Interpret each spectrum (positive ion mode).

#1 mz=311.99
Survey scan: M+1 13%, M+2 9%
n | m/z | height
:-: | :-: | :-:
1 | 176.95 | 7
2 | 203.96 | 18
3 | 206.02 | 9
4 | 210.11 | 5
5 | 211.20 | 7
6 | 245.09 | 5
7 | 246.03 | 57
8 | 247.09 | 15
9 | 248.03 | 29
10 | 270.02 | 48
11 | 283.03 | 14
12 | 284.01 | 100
Reads as inorganic or metal-containing ion. A better scan would help confirm this. Observed at 3.5 min. CE 35.

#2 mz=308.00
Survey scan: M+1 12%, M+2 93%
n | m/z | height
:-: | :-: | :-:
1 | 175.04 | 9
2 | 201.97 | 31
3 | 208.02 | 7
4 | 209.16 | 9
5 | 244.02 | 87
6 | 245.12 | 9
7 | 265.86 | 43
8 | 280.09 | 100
Reads as inorganic or metal-containing ion. A better scan would help confirm this. Observed at 3.5 min. CE 35.

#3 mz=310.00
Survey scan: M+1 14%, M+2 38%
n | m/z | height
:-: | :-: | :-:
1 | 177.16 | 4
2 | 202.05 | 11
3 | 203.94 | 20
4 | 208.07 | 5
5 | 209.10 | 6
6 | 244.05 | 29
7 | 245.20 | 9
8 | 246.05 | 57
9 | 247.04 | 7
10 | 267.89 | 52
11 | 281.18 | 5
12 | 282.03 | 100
Reads as inorganic or metal-containing ion. A better scan would help confirm this. Observed at 3.5 min. CE 35.

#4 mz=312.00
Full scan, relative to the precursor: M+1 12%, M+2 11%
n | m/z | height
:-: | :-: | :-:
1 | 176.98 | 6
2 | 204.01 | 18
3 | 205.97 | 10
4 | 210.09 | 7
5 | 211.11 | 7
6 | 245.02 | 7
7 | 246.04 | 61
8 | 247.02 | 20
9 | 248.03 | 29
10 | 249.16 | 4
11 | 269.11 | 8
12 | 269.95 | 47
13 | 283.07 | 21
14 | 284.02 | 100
Reads as inorganic or metal-containing ion. A better scan would help confirm this. Observed at 3.5 min. CE 35.

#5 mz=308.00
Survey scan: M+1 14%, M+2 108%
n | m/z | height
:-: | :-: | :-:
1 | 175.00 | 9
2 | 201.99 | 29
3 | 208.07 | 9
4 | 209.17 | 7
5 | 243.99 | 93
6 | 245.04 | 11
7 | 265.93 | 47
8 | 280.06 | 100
Reads as inorganic or metal-containing ion. A better scan would help confirm this. Observed at 3.5 min. CE 35.

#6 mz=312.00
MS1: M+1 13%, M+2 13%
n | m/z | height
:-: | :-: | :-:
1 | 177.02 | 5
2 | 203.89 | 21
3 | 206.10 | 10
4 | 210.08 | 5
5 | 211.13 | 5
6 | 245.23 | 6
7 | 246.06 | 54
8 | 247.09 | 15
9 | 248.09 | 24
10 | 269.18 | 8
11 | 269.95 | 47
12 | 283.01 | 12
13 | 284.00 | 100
Reads as inorganic or metal-containing ion. A better scan would help confirm this. Observed at 3.5 min. CE 35.

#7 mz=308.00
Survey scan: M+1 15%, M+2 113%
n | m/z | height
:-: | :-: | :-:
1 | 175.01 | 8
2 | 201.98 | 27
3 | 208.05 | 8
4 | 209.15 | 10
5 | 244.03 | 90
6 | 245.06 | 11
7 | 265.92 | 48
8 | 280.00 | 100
Reads as copper adduct ion (CuC4H16NO9Na+). Observed at 3.5 min. CE 35.

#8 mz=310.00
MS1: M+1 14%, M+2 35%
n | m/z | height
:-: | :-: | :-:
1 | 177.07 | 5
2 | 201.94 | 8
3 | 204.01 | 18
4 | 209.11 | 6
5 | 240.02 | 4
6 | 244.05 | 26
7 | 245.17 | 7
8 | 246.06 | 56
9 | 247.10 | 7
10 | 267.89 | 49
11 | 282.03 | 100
Reads as inorganic or metal-containing ion. A better scan would help confirm this. Observed at 3.5 min. CE 35.

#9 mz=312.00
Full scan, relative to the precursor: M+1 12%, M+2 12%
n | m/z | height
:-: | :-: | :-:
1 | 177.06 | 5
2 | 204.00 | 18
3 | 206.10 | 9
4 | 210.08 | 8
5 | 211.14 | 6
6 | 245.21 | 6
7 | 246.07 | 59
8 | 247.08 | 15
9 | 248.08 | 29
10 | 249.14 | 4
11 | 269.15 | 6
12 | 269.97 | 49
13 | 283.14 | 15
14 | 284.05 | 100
Reads as inorganic or metal-containing ion. A better scan would help confirm this. Observed at 3.5 min. CE 35.

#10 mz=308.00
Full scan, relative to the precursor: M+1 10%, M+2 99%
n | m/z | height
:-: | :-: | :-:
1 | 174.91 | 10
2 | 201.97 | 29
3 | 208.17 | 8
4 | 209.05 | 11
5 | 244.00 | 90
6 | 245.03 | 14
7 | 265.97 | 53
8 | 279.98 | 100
Reads as inorganic or metal-containing ion. A better scan would help confirm this. Observed at 3.5 min. CE 35.

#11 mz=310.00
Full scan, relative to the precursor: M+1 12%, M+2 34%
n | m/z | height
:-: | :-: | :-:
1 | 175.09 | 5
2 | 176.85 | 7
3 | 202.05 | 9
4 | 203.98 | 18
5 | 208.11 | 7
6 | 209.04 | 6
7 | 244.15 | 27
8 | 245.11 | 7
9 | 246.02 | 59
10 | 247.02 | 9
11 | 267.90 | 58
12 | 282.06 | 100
Reads as inorganic or metal-containing ion. A better scan would help confirm this. Observed at 3.5 min. CE 35.

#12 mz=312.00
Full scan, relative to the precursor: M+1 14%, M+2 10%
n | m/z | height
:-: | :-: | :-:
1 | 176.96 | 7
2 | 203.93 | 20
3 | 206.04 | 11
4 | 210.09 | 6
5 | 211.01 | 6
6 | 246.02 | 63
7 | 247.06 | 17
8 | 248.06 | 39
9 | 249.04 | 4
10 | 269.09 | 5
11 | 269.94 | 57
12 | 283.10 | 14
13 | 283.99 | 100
Reads as inorganic or metal-containing ion. A better scan would help confirm this. Observed at 3.6 min. CE 35.

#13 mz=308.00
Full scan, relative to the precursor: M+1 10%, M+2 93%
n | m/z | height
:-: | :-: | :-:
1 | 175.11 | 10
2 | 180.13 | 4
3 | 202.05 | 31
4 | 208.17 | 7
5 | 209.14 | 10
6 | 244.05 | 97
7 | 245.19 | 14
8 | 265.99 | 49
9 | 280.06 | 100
Reads as inorganic or metal-containing ion. A better scan would help confirm this. Observed at 3.6 min. CE 35.

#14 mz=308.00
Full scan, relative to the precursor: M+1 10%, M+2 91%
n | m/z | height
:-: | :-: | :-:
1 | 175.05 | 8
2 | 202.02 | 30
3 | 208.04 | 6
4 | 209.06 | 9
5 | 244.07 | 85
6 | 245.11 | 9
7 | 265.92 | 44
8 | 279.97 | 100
Reads as inorganic or metal-containing ion. A better scan would help confirm this. Observed at 3.6 min. CE 35.

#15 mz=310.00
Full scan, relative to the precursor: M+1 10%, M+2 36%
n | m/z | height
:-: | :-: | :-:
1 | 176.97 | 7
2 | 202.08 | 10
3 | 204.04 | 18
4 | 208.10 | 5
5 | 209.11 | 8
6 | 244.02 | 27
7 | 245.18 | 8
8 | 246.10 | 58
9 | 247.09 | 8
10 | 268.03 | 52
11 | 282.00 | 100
Reads as inorganic or metal-containing ion. A better scan would help confirm this. Observed at 3.6 min. CE 35.

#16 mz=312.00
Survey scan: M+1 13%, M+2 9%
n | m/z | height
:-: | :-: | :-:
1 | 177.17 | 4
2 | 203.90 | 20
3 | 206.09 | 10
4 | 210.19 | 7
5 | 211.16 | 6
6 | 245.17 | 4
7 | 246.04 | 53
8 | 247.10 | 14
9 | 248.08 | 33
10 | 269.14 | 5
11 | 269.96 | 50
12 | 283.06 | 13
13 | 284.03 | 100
Reads as inorganic or metal-containing ion. A better scan would help confirm this. Observed at 3.6 min. CE 35.

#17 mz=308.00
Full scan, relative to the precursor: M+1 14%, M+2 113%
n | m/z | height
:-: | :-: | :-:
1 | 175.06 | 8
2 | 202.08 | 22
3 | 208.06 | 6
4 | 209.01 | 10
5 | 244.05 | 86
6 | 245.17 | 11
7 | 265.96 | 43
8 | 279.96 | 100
Reads as inorganic or metal-containing ion. A better scan would help confirm this. Observed at 3.6 min. CE 35.

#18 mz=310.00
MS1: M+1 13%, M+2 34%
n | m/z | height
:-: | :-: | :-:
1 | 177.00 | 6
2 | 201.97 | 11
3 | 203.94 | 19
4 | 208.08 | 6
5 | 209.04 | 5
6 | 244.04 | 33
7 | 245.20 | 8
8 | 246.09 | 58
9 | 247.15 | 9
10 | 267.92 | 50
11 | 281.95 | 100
Reads as inorganic or metal-containing ion. A better scan would help confirm this. Observed at 3.6 min. CE 35.

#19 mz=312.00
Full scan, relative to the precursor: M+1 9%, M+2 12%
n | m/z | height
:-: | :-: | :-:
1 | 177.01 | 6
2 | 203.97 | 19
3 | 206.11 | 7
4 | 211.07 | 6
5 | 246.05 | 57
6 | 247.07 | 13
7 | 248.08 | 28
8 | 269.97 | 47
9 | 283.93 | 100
Reads as inorganic or metal-containing ion. Observed at 3.6 min. CE 35.

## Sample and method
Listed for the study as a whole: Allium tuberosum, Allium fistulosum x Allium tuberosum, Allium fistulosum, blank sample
Acquired on: LTQ-FT (Thermo Fisher Scientific)
Sample metadata: cultivar: Kinumidori; tissue: leaf; organism: Allium tuberosum
Title: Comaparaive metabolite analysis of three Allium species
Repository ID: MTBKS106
